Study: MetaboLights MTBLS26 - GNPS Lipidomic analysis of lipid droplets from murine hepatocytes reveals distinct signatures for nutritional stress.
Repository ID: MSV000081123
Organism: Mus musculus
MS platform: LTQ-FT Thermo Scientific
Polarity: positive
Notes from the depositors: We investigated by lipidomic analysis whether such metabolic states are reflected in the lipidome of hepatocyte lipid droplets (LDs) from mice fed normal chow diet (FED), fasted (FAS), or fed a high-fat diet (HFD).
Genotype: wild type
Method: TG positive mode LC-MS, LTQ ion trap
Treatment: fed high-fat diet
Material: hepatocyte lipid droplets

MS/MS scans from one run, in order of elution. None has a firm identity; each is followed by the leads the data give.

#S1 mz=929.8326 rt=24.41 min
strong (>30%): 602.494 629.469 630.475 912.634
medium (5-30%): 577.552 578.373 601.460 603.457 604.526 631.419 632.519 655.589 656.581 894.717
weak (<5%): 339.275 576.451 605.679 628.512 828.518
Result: Best ion formula, uncertain: C59H110NO6+. What was isolated is the M+1 isotope of that ion.

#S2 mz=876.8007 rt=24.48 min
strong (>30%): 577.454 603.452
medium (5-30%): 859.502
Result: Best ion formula, uncertain: C55H106NO6+. A better scan would help confirm this. Some main peaks are unassigned, so the spectrum may be mixed.

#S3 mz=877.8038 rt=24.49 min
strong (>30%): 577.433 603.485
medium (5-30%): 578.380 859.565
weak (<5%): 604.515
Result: Best ion formula, uncertain: C54H105N2O6+. Another ion of the same compound would help confirm this. Some main peaks are unassigned, so the spectrum may be mixed.

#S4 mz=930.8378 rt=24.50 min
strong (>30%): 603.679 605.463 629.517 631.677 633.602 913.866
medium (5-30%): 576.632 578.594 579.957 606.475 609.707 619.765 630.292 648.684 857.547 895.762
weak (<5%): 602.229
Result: Best ion formula, uncertain: C59H110NO6+. What was isolated is the M+2 isotope of that ion.

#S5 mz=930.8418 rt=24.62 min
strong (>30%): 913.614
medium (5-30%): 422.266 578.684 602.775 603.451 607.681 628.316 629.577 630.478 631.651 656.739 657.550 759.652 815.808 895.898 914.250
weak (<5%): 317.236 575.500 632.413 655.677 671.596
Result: Best ion formula, uncertain: C59H112NO6+. Some main peaks are unassigned, so the spectrum may be mixed.

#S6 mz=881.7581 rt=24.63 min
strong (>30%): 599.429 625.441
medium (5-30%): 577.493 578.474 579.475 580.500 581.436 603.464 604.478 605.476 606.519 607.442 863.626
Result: Best ion formula, uncertain: C55H102NaO6+.
Assigned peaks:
599.429: C35H60NaO6+
579.475: C37H64NaO3+
577.493: C38H66NaO2+

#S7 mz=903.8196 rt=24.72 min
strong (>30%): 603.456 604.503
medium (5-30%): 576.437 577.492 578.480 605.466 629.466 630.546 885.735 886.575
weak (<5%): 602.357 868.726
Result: Best ion formula, uncertain: C57H108NO6+.

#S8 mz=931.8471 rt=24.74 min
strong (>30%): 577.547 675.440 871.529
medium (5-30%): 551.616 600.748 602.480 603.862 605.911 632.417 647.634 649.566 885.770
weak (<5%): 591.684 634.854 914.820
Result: Best ion formula, uncertain: C59H112NO6+. What was isolated is the M+1 isotope of that ion.

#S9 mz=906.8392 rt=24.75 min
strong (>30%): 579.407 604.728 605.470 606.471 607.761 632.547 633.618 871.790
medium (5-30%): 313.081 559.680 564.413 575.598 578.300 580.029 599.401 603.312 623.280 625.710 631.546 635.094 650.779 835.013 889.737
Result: Best ion formula, uncertain: C57H112NO6+. A better scan would help confirm this. Some main peaks are unassigned, so the spectrum may be mixed.

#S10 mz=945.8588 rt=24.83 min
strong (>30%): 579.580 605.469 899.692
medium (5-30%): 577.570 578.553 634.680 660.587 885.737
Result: Best ion formula, uncertain: C59H113N2O6+. Another ion of the same compound would help confirm this.
Assigned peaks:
660.587: C42H78NO4+
634.680: C43H88NO+
579.580: C37H75N2O2+
578.553: C37H72NO3+
577.570: C37H73N2O2+

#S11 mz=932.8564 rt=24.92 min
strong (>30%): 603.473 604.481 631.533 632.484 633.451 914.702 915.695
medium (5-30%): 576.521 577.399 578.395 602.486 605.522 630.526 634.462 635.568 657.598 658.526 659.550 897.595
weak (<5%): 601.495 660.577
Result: Best ion formula, uncertain: C59H114NO6+. A better scan would help confirm this. Some main peaks are unassigned, so the spectrum may be mixed.

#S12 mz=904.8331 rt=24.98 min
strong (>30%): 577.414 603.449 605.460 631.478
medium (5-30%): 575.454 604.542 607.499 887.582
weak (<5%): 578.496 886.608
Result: Best ion formula, uncertain: C57H110NO6+. A better scan would help confirm this. Some main peaks are unassigned, so the spectrum may be mixed.

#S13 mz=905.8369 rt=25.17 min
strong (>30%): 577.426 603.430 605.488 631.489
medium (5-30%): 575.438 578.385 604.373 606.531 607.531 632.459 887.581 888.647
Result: Best ion formula, uncertain: C57H110NO6+. What was isolated is the M+1 isotope of that ion.

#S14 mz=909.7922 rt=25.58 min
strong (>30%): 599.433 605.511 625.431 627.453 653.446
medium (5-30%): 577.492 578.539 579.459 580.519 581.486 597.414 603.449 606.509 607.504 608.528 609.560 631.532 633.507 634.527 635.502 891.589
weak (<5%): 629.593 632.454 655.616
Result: Best ion formula, uncertain: C59H105O6+. Another ion of the same compound would help confirm this. Some main peaks are unassigned, so the spectrum may be mixed.

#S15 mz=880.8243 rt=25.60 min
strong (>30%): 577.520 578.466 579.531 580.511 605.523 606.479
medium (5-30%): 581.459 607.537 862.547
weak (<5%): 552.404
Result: Best ion formula, uncertain: C55H108NO6+. What was isolated is the M+2 isotope of that ion.

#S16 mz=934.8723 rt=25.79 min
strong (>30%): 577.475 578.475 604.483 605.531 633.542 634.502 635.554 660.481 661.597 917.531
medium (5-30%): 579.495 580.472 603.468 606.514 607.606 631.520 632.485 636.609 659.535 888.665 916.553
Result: Best ion formula, uncertain: C59H114NO6+. What was isolated is the M+2 isotope of that ion.
